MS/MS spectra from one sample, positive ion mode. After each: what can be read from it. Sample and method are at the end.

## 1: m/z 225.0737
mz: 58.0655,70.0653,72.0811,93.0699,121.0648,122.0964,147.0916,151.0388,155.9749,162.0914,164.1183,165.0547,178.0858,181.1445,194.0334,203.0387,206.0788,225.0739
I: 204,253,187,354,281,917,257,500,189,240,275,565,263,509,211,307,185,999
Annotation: By mass alone: 93.0699 C7H9+, 72.0811 C4H10N+, 70.0653 C4H8N+, 58.0655 C3H8N+. Often a marker: 70.0653 (proline immonium); isomers are possible. RT = 0.7 min

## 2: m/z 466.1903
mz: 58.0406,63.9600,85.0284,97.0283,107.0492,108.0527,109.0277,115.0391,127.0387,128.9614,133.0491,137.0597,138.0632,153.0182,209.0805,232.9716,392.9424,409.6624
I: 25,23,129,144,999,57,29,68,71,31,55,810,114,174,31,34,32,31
label: -,-,C4H5O2+,C5H5O2+,C7H7O+,-,-,C5H7O3+,C6H7O3+,-,C5H9O4+,-,-,C7H5O4+,-,-,-,-
Annotation: Likely formula C19H28O12 ([M+NH4]+, ion C19H32NO12+). This ion alone may not settle the call. RT = 0.7 min

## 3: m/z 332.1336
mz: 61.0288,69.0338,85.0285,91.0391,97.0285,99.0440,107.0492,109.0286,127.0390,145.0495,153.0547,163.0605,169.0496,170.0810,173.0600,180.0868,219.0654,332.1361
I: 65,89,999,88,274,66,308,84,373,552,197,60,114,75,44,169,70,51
label: C2H5O2+,C4H5O+,C4H5O2+,C3H7O3+,C5H5O2+,C5H7O2+,C7H7O+,C6H5O2+,C6H7O3+,C6H9O4+,C8H9O3+,C6H11O5+,C8H9O4+,C8H12NO3+,C11H9O2+,C6H14NO5+,C12H11O4+,C14H22NO8+ (precursor)
Annotation: [M+NH4]+ of C14H18O8; a weak lead is O=C(O)Cc1ccc(OC2OC(CO)C(O)C(O)C2O)cc1 or something close to it. RT = 0.8 min.
Chance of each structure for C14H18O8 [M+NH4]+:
  O=C(O)Cc1ccc(OC2OC(CO)C(O)C(O)C2O)cc1 25%
  O=C(Cc1ccc(O)cc1)OC1OC(CO)C(O)C(O)C1O (in silico) 5%
  2-Hydroxyphenylacetic acid O-b-glucoside, O=C(O)Cc1ccccc1OC1OC(CO)C(O)C(O)C1O 4%
  Mandelic acid O-Glucopyranoside, O=C(O)C(OC1OC(CO)C(O)C(O)C1O)c1ccccc1 4%
  other 62%

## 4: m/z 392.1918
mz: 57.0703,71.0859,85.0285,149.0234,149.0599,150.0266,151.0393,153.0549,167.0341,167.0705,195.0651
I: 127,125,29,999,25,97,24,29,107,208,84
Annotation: By mass alone: 71.0859 C5H11+, 57.0703 C4H9+. RT = 0.8 min

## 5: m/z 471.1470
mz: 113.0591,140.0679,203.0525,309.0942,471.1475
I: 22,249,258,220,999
label: C6H9O2+,-,C6H12NaO6+,C13H18NaO7+,C19H28NaO12+ (precursor)
Annotation: Best ion formula, uncertain: C19H28NaO12+. RT = 0.8 min

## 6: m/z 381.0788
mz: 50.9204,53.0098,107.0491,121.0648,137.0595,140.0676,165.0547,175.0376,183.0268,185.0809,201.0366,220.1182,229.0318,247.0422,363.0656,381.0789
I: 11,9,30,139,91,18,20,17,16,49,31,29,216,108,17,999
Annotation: Tentative formulas, best first: C15H18NaO10+ (79% of fragment height). If right, neutral C15H18O10, [M+Na]+. Under C15H18NaO10+: fragments: 247.0422 C7H12NaO8+, 229.0318 C7H10NaO7+, 201.0366 C6H10NaO6+, 185.0809 C9H13O4+, 183.0268 C6H8NaO5+, 175.0376 C8H8NaO3+, 165.0547 C9H9O3+, 121.0648 C8H9O+, 107.0491 C7H7O+. RT = 0.8 min

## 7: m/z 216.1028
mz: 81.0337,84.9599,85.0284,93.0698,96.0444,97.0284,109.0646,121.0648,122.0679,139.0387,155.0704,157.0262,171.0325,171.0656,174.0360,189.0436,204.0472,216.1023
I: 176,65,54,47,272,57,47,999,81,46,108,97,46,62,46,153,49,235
label: C5H5O+,-,C4H5O2+,C7H9+,C5H6NO+,C5H5O2+,C7H9O+,C8H9O+,-,-,-,-,-,-,-,-,-,C13H14NO2+ (precursor)
Annotation: Likely formula C13H13NO2 ([M+H]+, ion C13H14NO2+). RT = 0.8 min

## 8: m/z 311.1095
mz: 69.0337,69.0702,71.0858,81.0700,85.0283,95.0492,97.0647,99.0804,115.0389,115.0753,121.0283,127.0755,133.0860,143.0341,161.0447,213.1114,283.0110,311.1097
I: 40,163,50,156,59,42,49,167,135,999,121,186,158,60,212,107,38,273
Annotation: By mass alone: 127.0755 C7H11O2+, 115.0389 C5H7O3+, 85.0283 C4H5O2+, 81.0700 C6H9+, 71.0858 C5H11+, 69.0702 C5H9+. RT = 0.8 min

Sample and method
Source: Mus musculus
MS platform: Q Exactive
Study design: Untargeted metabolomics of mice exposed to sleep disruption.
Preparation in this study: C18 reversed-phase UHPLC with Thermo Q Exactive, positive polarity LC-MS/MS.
Strain: C57BL/6N
Method: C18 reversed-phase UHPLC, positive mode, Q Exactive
Treatment: sleep disruption (group not specified)
Project: ONR MouseStudy
MassIVE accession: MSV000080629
